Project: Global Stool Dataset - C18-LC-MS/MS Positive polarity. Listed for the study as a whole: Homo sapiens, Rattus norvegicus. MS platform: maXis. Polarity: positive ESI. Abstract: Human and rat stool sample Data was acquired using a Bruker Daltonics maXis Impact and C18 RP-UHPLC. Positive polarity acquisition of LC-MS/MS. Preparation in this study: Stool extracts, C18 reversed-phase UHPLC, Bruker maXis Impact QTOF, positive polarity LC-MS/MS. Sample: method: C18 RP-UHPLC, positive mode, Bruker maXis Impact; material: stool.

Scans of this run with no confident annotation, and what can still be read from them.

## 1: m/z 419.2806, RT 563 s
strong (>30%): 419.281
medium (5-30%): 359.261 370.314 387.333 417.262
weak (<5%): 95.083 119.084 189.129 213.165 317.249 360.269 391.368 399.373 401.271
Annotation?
Ion formula probably C25H39O5+. A better scan would help confirm this.

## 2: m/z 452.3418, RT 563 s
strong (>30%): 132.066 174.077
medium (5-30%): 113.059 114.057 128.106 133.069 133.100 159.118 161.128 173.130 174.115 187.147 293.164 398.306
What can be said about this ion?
Losses from the precursor: 3 H2O to 398.306. By mass alone: 159.118 C12H15+, 132.066 C5H10NO3+.

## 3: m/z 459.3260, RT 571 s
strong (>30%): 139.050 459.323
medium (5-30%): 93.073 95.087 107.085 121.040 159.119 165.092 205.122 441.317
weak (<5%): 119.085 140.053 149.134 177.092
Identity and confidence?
Main product ions: 165.092 C10H13O2+, 159.119 C12H15+, 139.050 C6H7N2O2+, 121.040 C6H5N2O+. Ion formula probably C27H43N2O4+. Estimated probability 0.61.
Candidates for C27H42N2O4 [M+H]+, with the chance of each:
COCC12CCC(C)(O)CC1CCC1C3CCC(C(=O)Cn4cc(OC)cn4)C3(C)CCC12 (0.39)
COCC1(O)CCC2(C)C(CCC3C2CCC2(C)C(C(=O)Cn4cc(OC)cn4)CCC32)C1 (0.13)
something else (0.48)

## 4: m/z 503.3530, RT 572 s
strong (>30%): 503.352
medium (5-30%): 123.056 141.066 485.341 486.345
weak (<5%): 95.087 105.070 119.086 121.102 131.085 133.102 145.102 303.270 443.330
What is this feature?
Tentative formulas, best first: C29H47N2O5+, score 0.54. Losses from the precursor: H2O to 485.341, C2H4O2 to 443.330. By mass alone: 145.102 C11H13+, 133.102 C10H13+, 121.102 C9H13+, 119.086 C9H11+, 95.087 C7H11+.

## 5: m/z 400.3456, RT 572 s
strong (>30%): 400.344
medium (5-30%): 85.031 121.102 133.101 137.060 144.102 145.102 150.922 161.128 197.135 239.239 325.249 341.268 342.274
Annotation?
Ion formula probably C23H46NO4+.

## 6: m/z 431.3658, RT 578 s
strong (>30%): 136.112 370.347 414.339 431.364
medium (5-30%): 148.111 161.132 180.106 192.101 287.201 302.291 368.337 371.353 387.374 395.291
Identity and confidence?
Ion formula probably C27H47N2O2+. Estimated probability 0.54.

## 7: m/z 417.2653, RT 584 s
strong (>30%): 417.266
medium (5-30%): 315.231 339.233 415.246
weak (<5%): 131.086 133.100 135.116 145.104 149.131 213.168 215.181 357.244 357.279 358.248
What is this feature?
Losses from the precursor: C2H4O2 to 357.244.

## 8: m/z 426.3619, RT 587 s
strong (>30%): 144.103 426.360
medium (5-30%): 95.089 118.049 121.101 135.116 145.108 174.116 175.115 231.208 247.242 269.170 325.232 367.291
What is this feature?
The ion is C25H48NO4+. A better scan would help confirm this.

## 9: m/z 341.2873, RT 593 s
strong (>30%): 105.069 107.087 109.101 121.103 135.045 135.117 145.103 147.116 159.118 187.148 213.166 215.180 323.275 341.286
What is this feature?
The ion is C24H37O+. Likely class: Steroids and steroid derivatives. A better scan would help confirm this. Estimated probability 0.96.

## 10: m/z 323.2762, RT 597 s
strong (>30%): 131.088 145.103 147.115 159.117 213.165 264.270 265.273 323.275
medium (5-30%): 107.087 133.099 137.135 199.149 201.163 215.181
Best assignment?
The ion is C24H35+. A better scan would help confirm this. Some main peaks are unassigned, so the spectrum may be mixed.

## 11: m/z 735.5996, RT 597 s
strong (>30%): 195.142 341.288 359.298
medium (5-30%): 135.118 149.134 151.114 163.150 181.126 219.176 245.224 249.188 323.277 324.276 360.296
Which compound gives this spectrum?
Fragment formulas: 359.298 C24H39O2+, 341.288 C24H37O+, 323.277 C24H35+. Tentatively CC(CCC(=O)OC1CCC2(C)C(CCC3C2CCC2(C)C(C(C)CCC(=O)O)CCC32)C1)C1CCC2C3CCC4CC(O)CCC4(C)C3CCC12C or a related isomer (C48H78O5, [M+H]+). Estimated probability 0.50.
Candidates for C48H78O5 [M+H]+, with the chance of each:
CC(CCC(=O)OC1CCC2(C)C(CCC3C2CCC2(C)C(C(C)CCC(=O)O)CCC32)C1)C1CCC2C3CCC4CC(O)CCC4(C)C3CCC12C (0.24)
CC(CCC(=O)OC(=O)CCC(C)C1CCC2C3CCC4CC(O)CCC4(C)C3CCC12C)C1CCC2C3CCC4CC(O)CCC4(C)C3CCC12C (0.04)
something else (0.72)

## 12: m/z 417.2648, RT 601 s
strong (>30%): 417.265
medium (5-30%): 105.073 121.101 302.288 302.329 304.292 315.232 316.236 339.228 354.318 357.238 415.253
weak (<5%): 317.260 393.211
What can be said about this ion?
Unassigned.

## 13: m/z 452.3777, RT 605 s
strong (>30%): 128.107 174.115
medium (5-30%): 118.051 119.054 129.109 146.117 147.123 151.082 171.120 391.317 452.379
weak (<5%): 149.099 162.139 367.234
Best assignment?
The ion is C27H50NO4+. A better scan would help confirm this. Estimated probability 0.90.

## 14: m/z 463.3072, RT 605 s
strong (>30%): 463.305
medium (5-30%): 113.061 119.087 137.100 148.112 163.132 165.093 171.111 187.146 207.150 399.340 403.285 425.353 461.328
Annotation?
Losses from the precursor: C2H4O2 to 403.285. By mass alone: 163.132 C8H19O3+.

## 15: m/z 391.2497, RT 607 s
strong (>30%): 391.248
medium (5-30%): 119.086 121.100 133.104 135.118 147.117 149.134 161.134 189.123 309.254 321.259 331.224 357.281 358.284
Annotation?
Ion formula probably C21H36NaO5+. A better scan would help confirm this.

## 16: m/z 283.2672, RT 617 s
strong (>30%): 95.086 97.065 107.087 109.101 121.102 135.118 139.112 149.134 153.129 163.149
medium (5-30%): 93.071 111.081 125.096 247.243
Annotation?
Ion formula probably C18H35O2+. This ion alone may not settle the call. Estimated probability 0.75.

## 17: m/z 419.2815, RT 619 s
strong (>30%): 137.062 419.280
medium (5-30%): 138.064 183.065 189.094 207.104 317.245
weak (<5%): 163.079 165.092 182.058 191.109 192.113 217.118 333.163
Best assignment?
Ion formula probably C25H39O5+. This ion alone may not settle the call.

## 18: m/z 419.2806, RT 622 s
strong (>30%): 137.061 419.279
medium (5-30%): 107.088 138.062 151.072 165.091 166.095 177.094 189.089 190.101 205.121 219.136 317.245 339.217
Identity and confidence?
Unknown.

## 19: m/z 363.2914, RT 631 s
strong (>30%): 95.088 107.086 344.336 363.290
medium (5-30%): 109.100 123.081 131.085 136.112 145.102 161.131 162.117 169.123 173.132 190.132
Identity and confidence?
By mass alone: 145.102 C11H13+, 107.086 C8H11+.

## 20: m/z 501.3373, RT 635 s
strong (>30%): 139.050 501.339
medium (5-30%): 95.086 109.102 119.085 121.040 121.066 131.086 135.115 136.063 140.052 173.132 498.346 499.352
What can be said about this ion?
Ion formula probably C29H45N2O5+. A better scan would help confirm this. Estimated probability 0.74.

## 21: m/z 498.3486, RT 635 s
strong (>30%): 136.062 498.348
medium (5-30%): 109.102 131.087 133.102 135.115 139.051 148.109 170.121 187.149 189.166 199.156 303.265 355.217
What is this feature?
By mass alone: 133.102 C10H13+, 109.102 C8H13+.

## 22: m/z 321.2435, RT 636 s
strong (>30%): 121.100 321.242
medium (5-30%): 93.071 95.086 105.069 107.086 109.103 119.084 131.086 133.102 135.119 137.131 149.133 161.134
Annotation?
Fragment formulas: 149.133 C11H17+, 133.102 C10H13+, 109.103 C8H13+, 107.086 C8H11+, 105.069 C8H9+, 95.086 C7H11+. The ion is C20H33O3+.

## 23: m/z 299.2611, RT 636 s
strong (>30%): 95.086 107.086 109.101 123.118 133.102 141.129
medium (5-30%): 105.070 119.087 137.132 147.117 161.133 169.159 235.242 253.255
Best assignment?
Ion formula probably C18H35O3+. Estimated probability 0.90.

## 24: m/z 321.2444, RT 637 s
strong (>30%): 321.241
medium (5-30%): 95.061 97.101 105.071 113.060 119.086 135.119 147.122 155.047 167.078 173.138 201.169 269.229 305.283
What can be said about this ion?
The ion is C20H33O3+.

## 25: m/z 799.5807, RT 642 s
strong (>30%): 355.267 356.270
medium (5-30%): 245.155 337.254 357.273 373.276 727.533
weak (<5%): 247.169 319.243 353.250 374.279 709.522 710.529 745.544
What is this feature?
Assigned ions: 727.533 C48H71O5+, 373.276 C24H37O3+, 355.267 C24H35O2+, 353.250 C24H33O2+, 337.254 C24H33O+, 245.155 C16H21O2+. Tentatively CC(CCC(=O)OC1CCC2(C)C(C1)CC(O)C1C2CC(O)C2(C)C(C(C)CCC(=O)O)CCC12)C1CCC2C3C(O)CC4CC(O)CCC4(C)C3CC(O)C12C or a related isomer (C48H78O9, [M+H]+). Estimated probability 0.51.
Candidates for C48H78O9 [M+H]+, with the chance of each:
CC(CCC(=O)OC1CCC2(C)C(C1)CC(O)C1C2CC(O)C2(C)C(C(C)CCC(=O)O)CCC12)C1CCC2C3C(O)CC4CC(O)CCC4(C)C3CC(O)C12C (0.22)
CC(CCC(=O)OC(=O)CCC(C)C1CCC2C3C(O)CC4CC(O)CCC4(C)C3CC(O)C12C)C1CCC2C3C(O)CC4CC(O)CCC4(C)C3CC(O)C12C (0.22)
something else (0.56)

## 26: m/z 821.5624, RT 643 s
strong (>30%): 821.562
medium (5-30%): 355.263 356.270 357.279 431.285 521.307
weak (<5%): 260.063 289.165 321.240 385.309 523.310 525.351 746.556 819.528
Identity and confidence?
Ion formula probably C48H78NaO9+. This ion alone may not settle the call. Estimated probability 0.67.

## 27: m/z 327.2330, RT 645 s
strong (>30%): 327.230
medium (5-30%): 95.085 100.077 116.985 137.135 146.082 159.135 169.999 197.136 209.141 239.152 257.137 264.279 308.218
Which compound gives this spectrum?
The ion is C20H32NaO2+. This ion alone may not settle the call. Some main peaks are unassigned, so the spectrum may be mixed.

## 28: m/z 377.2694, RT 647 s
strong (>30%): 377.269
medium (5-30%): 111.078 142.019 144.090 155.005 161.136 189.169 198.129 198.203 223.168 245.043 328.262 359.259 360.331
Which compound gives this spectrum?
The ion is C21H38NaO4+. This ion alone may not settle the call. Some main peaks are unassigned, so the spectrum may be mixed.

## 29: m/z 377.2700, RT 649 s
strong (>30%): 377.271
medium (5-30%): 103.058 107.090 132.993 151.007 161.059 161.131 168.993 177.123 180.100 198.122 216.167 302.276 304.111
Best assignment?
The ion is C21H38NaO4+. This ion alone may not settle the call.
